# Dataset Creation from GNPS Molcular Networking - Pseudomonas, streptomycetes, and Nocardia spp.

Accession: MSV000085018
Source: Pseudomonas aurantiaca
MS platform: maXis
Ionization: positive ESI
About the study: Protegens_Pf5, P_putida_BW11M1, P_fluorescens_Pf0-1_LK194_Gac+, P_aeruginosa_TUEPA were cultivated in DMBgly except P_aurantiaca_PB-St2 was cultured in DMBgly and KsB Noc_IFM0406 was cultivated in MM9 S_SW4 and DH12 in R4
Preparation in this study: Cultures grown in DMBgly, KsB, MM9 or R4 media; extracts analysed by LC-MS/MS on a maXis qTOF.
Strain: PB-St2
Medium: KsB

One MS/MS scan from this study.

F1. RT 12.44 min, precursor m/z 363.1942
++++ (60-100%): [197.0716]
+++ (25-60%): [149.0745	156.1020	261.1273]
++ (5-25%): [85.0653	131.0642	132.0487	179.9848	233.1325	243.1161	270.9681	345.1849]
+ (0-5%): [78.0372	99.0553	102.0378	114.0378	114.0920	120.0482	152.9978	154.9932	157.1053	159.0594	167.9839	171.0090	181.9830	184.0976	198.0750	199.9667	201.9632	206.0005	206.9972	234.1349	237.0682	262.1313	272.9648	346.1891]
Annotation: Ion C16H31N2O5S+, likely [M+H]+ of C16H30N2O5S; structure open. (p = 0.80).
Candidates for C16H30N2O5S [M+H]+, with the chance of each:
- CC(C)(C)C(=O)OCC(C)(C)C(O)C(=O)NCCC(=O)NCCS 0.38
- CCC(C)C(=O)N(CCC(=O)NCCS)C(=O)C(O)C(C)(C)CO 0.12
- CC(C)CC(=O)N(CCC(=O)NCCS)C(=O)C(O)C(C)(C)CO 0.10
- CCC(C)C(=O)OCC(C)(C)C(O)C(=O)NCCC(=O)NCCS 0.04
- something else 0.36
Fragment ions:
- 345.1849 C16H29N2O4S+ (loss of H2O)
- 261.1273 C11H21N2O3S+
- 243.1161 C11H19N2O2S+
- 233.1325 C10H21N2O2S+
- 184.0976 C9H14NO3+
- 159.0594 C6H11N2OS+
- 156.1020 C8H14NO2+
- 149.0745 C5H13N2OS+
- 132.0487 C5H10NOS+
- 131.0642 C5H11N2S+
- 114.0920 C6H12NO+
- 85.0653 C5H9O+
